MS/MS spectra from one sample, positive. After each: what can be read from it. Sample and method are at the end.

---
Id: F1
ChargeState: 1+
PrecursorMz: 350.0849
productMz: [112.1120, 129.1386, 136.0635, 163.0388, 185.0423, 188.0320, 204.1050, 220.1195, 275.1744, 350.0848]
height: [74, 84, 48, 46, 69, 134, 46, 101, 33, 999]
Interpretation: Best ion formula, uncertain: C14H17NNaO8+. RT 1.7 min.

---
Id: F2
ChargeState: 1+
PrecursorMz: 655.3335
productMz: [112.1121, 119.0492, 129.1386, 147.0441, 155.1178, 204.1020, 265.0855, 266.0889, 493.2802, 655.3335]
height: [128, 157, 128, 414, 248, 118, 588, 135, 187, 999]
annotation: ["C7H14N+", "C8H7O+", "C7H17N2+", "C9H7O2+", "C8H15N2O+", "C12H14NO2+", "C17H13O3+", null, null, "C34H47N4O9+ precursor"]
Interpretation: Ion C34H47N4O9+, likely [M+H]+ of C34H46N4O9; structure open. RT 1.7 min.

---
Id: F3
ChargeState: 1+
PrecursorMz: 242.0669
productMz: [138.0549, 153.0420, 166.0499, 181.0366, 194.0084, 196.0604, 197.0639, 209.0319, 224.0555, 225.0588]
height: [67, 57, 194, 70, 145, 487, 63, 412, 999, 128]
annotation: ["C7H8NO2+", null, "C8H8NO3+", null, null, "C9H10NO4+", null, "C9H7NO5+•", "C10H10NO5+", null]
Interpretation: Best ion formula, uncertain: C10H12NO6+. RT 1.8 min.
Ranked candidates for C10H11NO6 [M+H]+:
- 2,4-Dihydroxy-7,8-dimethoxy-2H-1,4-benzoxazin-3(4H)-one, COc1ccc2c(c1OC)OC(O)C(=O)N2O: 0.26
- 6-amino-4,7-dimethoxy-1,3-benzodioxole-5-carboxylic acid, COc1c(N)c(C(=O)O)c(OC)c2c1OCO2: 0.09
- 2,4-Dihydroxy-6,7-dimethoxy-2H-1,4-benzoxazin-3(4H)-one, COc1cc2c(cc1OC)N(O)C(=O)C(O)O2: 0.03
- other: 0.62

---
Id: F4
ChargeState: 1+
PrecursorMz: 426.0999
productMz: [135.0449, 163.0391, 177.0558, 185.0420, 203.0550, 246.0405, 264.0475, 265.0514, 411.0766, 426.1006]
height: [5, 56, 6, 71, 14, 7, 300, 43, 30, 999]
annotation: [null, "C9H7O3+", null, "C6H10NaO5+", "C8H11O6+", null, "C10H11NNaO6+", null, "C15H18NNaO11+•", "C16H21NNaO11+ precursor"]
Interpretation: Ion C16H21NNaO11+, likely [M+Na]+ of C16H21NO11; structure open. RT 1.8 min.
Ranked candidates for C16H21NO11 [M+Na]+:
- COc1ccc2c(c1OC)OC(OC1OC(CO)C(O)C(O)C1O)C(=O)N2O: 0.13
- other: 0.87

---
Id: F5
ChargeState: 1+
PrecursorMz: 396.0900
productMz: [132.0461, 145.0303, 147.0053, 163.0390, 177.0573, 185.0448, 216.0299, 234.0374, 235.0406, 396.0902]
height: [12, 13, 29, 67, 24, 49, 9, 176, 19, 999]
annotation: [null, null, "C6H4NaO3+", "C9H7O3+", "C13H7N+•", "C8H9O5+", "C11H6NO4+", "C9H9NNaO5+", null, "C15H19NNaO10+ precursor"]
Interpretation: [M+Na]+ of C15H19NO10; a weak lead is DIMBOA + O-Hex, COc1ccc2c(c1)OC(OC1OC(CO)C(O)C(O)C1O)C(=O)N2O or something close to it. RT 1.8 min.
Ranked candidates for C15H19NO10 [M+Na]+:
- DIMBOA + O-Hex, COc1ccc2c(c1)OC(OC1OC(CO)C(O)C(O)C1O)C(=O)N2O: 0.68
- COc1ccc2c(c1)OC(O)C(=O)N2OC1OC(CO)C(O)C(O)C1O: 0.04
- other: 0.28

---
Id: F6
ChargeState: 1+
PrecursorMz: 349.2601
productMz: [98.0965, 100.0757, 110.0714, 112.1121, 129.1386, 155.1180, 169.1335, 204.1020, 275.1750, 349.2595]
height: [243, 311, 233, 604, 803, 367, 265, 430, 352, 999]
annotation: ["C6H12N+", "C5H10NO+", "C5H8N3+", "C7H14N+", "C7H17N2+", "C8H15N2O+", "C9H17N2O+", "C12H14NO2+", "C16H23N2O2+", "C19H33N4O2+ precursor"]
Interpretation: Best ion formula, uncertain: C19H33N4O2+. RT 1.8 min.
Ranked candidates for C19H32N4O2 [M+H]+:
- 8-(4-hydroxyphenyl)-1,5,9,13-tetrazacycloheptadecan-6-one, OC1=NCCCNCCCCNCCCNC(c2ccc(O)cc2)C1 (in silico): 0.09
- 8-(3-hydroxyphenyl)-1,5,9,13-tetrazacycloheptadecan-6-one, O=C1CC(c2cccc(O)c2)NCCCNCCCCNCCCN1: 0.04
- NCCCNCCCCNCCCNC(=O)C=Cc1ccc(O)cc1 (in silico): 0.03
- other: 0.84

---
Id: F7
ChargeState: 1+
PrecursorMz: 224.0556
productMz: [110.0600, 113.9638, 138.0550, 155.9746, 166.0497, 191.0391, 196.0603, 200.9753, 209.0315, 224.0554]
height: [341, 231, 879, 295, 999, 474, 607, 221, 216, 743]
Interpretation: The ion is C10H10NO5+. A better scan would help confirm this. RT 1.8 min.

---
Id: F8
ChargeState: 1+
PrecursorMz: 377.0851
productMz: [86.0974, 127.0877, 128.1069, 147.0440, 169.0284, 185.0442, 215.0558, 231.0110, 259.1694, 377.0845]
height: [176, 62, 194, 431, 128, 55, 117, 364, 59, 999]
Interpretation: By mass alone: 86.0974 C5H12N+. Candidate ion formulas, none certain: C12H18N4O8P+ (score 0.27, explains 77%). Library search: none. RT 1.8 min.

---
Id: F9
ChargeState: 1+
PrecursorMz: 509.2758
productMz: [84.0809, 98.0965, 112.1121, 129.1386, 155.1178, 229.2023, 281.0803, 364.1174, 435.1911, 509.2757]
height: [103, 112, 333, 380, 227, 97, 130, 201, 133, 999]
annotation: ["C5H10N+", "C6H12N+", "C7H14N+", "C7H17N2+", "C8H15N2O+", "C11H25N4O+", "C17H13O4+", "C21H18NO5+", "C25H27N2O5+", "C28H37N4O5+ precursor"]
Interpretation: Ion C28H37N4O5+, likely [M+H]+ of C28H36N4O5; structure open. RT 1.9 min.

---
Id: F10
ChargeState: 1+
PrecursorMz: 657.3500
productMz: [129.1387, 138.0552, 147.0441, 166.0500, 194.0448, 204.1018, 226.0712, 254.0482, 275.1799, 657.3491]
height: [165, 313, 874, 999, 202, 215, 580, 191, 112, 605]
annotation: ["C7H17N2+", "C7H8NO2+", "C9H7O2+", "C8H8NO3+", "C9H8NO4+", "C12H14NO2+", "C10H12NO5+", null, "C21H23+", "C34H49N4O9+ precursor"]
Interpretation: Best ion formula, uncertain: C34H49N4O9+. A better scan would help confirm this. RT 1.9 min.

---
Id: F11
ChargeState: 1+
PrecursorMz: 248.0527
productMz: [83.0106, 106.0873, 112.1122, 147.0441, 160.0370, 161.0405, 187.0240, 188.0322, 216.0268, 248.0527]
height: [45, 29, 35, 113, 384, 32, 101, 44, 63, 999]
annotation: ["C2H4NaO2+", null, null, "C9H7O2+", "C7H7NNaO2+", null, "C8H6NNaO3+•", "C8H7NNaO3+", "C9H7NNaO4+", "C10H11NNaO5+ precursor"]
Interpretation: Ion C10H11NNaO5+, likely [M+Na]+ of C10H11NO5; structure open. This ion alone may not settle the call. RT 1.9 min.

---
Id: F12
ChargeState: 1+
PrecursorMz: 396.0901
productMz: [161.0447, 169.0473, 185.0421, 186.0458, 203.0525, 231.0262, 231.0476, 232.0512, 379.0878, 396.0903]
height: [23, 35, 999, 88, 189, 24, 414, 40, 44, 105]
annotation: [null, null, "C6H10NaO5+", null, "C6H12NaO6+", null, "C7H12NaO7+", null, null, "C15H19NNaO10+ precursor"]
Interpretation: Likely DIMBOA + O-Hex, COc1ccc2c(c1)OC(OC1OC(CO)C(O)C(O)C1O)C(=O)N2O or a close isomer (C15H19NO10, [M+Na]+). RT 2.0 min.
Ranked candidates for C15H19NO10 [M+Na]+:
- DIMBOA + O-Hex, COc1ccc2c(c1)OC(OC1OC(CO)C(O)C(O)C1O)C(=O)N2O: 0.86
- other: 0.14

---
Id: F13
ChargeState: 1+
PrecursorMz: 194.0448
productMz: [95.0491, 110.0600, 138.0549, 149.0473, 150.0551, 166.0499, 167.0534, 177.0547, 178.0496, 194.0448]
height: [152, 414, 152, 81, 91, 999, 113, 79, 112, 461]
annotation: ["C6H7O+", "C6H8NO+", "C7H8NO2+", null, "C8H8NO2+", "C8H8NO3+", null, null, null, "C9H8NO4+ precursor"]
Interpretation: The ion is C9H8NO4+. RT 2.1 min.
Ranked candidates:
- DIMBOA, COc1ccc2c(c1)OC(O)C(=O)N2O as [M+H-H2O]+: 0.30
- COc1ccc2c(c1)N(O)C(=O)C2=O as [M+H]+: 0.05
- other: 0.65

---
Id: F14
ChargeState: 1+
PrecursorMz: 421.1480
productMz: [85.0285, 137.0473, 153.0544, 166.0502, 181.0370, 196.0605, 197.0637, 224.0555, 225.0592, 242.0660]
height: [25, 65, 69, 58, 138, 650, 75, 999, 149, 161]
annotation: [null, null, "C8H9O3+", "C8H8NO3+", "C8H7NO4+•", "C9H10NO4+", null, "C10H10NO5+", null, "C10H12NO6+"]
Interpretation: Likely COc1ccc2c(c1OC)OC(OC1OC(CO)C(O)C(O)C1O)C(=O)N2O or a close isomer (C16H21NO11, [M+NH4]+). Likely class: Organooxygen compounds. RT 2.1 min.
Ranked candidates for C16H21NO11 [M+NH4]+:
- COc1ccc2c(c1OC)OC(OC1OC(CO)C(O)C(O)C1O)C(=O)N2O: 0.72
- other: 0.28

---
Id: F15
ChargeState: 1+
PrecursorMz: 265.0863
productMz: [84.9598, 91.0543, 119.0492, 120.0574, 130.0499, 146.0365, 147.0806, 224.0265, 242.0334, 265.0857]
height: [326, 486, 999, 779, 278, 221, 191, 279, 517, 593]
annotation: [null, "C7H7+", "C8H7O+", "C8H8O+•", null, "C9H6O2+•", null, null, null, "C17H13O3+ precursor"]
Interpretation: The ion is C17H13O3+. A better scan would help confirm this. RT 2.1 min.

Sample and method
Sample origin: Zea mays with Bacillus subtilis
Instrument: Q-Exactive
Preparation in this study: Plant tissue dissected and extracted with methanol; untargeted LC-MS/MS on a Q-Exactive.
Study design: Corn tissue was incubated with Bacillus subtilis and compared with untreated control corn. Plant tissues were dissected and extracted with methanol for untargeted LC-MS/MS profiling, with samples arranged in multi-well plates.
Extract: methanol
Treatment: Bacillus subtilis inoculation
Material: corn plant tissue
Title: Corn-Bacillus Interaction V
Accession: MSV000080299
